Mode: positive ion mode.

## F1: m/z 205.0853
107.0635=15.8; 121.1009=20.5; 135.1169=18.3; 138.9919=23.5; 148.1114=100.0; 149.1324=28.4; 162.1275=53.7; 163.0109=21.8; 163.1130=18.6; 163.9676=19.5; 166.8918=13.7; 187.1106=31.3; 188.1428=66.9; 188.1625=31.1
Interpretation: Not annotated. Retention time: 3316 s.

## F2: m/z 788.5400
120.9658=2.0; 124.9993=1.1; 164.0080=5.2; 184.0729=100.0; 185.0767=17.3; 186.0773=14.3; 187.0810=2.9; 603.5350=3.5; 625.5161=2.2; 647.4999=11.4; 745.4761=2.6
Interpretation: Probably PS 36:2, C42H78NO10P, as [M+H]+. Estimated probability 0.90. Retention time: 3328 s.
Assigned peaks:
184.0729 = C5H15NO4P+
647.4999 = C36H72O7P+

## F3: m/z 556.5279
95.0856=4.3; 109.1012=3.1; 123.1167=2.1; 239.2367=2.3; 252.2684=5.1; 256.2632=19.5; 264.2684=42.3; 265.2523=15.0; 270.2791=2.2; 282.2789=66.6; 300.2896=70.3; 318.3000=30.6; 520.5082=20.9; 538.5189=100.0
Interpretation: A weak lead: Cer 34:0;O3, C34H69NO4, [M+H]+. Estimated probability 0.69. Retention time: 3331 s.
Assigned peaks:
95.0856 = C7H11+
252.2684 = C17H34N+
256.2632 = C16H34NO+
264.2684 = C18H34N+
265.2523 = C18H33O+
282.2789 = C18H36NO+
300.2896 = C18H38NO2+
318.3000 = C18H40NO3+
520.5082 = C34H66NO2+ (2 H2O lost)
538.5189 = C34H68NO3+ (H2O lost)

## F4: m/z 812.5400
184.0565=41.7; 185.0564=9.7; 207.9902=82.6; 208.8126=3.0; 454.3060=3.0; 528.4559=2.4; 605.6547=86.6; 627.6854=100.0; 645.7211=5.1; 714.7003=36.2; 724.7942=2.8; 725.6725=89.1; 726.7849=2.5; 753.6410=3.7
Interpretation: Tentative composition C44H79NO10P+. Some main peaks are unassigned, so the spectrum may be mixed. Retention time: 3334 s.

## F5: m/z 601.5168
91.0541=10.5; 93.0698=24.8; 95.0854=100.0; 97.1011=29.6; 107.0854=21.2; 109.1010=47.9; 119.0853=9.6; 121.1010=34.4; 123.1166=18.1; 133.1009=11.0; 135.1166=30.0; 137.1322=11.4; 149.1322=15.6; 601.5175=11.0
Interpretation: C39H69O4+; most likely C39H70O5 as [M+H-H2O]+. No structure assigned. Estimated probability 0.83. Retention time: 3337 s.
Assigned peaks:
91.0541 = C7H7+
93.0698 = C7H9+
95.0854 = C7H11+
97.1011 = C7H13+
107.0854 = C8H11+
109.1010 = C8H13+
119.0853 = C9H11+
121.1010 = C9H13+
123.1166 = C9H15+
133.1009 = C10H13+
135.1166 = C10H15+
137.1322 = C10H17+
149.1322 = C11H17+
601.5175 = C39H69O4+ precursor

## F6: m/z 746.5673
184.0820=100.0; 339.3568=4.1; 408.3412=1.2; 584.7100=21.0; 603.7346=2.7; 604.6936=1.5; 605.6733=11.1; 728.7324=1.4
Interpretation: Tentative composition C41H81NO8P+. Retention time: 3341 s.

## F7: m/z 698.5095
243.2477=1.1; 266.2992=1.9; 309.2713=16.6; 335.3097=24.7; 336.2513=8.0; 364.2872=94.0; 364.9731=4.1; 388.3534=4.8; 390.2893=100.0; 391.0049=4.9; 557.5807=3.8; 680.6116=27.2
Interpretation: Ion formula C39H73NO7P+; adduct and structure open. Class: Glycerophospholipids. This scan alone may not settle the call. Estimated probability 0.98. Retention time: 3342 s.
Assigned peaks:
336.2513 = C20H34NO3+

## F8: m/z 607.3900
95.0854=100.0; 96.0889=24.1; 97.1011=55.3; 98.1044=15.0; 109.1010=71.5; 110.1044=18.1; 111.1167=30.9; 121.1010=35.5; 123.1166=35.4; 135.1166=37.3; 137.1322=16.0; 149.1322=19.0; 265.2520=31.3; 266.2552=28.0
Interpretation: Low-mass fragments fit 149.1322 C11H17+, 137.1322 C10H17+, 135.1166 C10H15+, 123.1166 C9H15+, 121.1010 C9H13+, 111.1167 C8H15+, 109.1010 C8H13+, 97.1011 C7H13+, 95.0854 C7H11+. Tentative formulas, best first: C45H51O+ 0.09. Retention time: 3346 s.

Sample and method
Sample origin: Homo sapiens
Mass spectrometer: LTQ Orbitrap Velos
Sample metadata: material: primary human airway epithelial cells; time: 0 h; extract: MPLEx chloroform/methanol, organic phase; method: lipidomics, positive mode, LTQ Orbitrap Velos, HSS T3 column; treatment: icMERS-CoV infection
Project: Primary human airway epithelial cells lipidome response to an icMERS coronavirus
